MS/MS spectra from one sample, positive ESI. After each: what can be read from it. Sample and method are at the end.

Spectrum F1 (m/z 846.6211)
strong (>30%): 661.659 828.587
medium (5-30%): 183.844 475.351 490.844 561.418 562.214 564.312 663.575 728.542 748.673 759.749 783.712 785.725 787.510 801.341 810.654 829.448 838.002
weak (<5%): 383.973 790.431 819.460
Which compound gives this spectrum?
Tentative composition C46H89NO10P+. A better scan would help confirm this. RT = 1833 s

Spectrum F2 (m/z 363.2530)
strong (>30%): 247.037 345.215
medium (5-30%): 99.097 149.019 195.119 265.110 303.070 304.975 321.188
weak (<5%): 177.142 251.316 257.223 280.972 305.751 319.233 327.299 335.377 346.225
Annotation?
Composition C22H35O4+; not identified further. A better scan would help confirm this. Much of the strong signal is not assigned to this ion. RT = 1849 s

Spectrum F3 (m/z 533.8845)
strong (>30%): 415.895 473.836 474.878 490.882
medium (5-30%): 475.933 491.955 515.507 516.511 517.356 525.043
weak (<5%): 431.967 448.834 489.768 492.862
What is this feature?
Reads as inorganic or metal-containing ion. Estimated probability 0.65. RT = 1888 s

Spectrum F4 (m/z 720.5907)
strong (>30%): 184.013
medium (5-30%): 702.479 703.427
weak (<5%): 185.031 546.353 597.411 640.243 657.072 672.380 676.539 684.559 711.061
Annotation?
Tentative composition C40H83NO7P+. Estimated probability 0.80. RT = 1892 s

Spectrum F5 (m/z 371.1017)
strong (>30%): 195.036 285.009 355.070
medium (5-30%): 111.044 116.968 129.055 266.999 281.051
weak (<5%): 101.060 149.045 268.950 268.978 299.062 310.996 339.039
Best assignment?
Reads as siloxane background ion. Estimated probability 0.95. RT = 1894 s

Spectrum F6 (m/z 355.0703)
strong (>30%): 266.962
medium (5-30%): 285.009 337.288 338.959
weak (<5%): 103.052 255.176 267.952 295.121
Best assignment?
Reads as siloxane background ion. A better scan would help confirm this. Estimated probability 0.93. RT = 1897 s

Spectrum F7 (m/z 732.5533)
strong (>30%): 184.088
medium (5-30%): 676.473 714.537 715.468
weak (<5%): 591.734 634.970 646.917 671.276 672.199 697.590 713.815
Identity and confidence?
Tentative composition C40H79NO8P+. Estimated probability 0.68. RT = 1905 s

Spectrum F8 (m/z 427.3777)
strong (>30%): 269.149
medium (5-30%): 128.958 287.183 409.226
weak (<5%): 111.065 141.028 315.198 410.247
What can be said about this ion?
Composition C26H51O4+; not identified further. A better scan would help confirm this. Much of the strong signal is not assigned to this ion. RT = 1910 s

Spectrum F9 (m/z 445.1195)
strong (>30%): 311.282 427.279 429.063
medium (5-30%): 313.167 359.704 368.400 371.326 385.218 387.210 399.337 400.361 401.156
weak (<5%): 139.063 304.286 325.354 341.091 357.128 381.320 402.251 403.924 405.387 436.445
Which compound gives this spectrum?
Reads as siloxane background ion. A better scan would help confirm this. Estimated probability 0.93. RT = 1914 s

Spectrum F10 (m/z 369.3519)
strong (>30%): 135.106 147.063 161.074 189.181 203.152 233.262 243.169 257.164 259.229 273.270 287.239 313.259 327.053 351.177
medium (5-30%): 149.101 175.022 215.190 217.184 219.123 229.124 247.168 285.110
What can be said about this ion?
Composition C27H45+; not identified further. A better scan would help confirm this. Much of the strong signal is not assigned to this ion. RT = 1923 s

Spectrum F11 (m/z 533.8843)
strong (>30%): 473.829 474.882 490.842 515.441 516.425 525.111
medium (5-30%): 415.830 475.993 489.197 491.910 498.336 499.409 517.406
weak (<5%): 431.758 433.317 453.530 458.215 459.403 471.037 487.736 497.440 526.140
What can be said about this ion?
Reads as inorganic or metal-containing ion. A better scan would help confirm this. Estimated probability 0.78. RT = 1955 s

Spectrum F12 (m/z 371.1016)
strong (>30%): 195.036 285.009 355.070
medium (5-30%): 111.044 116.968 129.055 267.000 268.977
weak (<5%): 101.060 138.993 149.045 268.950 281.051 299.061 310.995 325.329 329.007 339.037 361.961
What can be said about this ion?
Reads as siloxane background ion. Estimated probability 0.95. RT = 1962 s

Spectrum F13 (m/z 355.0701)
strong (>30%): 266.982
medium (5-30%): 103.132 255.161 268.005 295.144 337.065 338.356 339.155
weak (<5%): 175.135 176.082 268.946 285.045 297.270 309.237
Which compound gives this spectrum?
Reads as siloxane background ion. A better scan would help confirm this. Estimated probability 0.93. RT = 1967 s

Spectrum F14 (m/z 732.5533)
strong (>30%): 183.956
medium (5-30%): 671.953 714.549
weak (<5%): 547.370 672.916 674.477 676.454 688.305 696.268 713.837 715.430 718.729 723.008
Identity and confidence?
Tentative composition C40H79NO8P+. Estimated probability 0.80. RT = 1973 s

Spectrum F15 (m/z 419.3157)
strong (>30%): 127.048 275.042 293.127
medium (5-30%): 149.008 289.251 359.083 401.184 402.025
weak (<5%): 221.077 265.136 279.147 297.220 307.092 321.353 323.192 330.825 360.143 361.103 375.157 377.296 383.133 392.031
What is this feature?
Composition C26H43O4+; not identified further. A better scan would help confirm this. Much of the strong signal is not assigned to this ion. RT = 1977 s

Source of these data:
Source: Homo sapiens
Acquired on: LTQ Orbitrap Velos
Time: 0 h
Method: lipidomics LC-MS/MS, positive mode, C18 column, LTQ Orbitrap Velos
Treatment: mock infection
Extract: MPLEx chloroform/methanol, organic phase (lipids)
Material: cultured lung cells, lipid extract
Strain: Calu-3
Data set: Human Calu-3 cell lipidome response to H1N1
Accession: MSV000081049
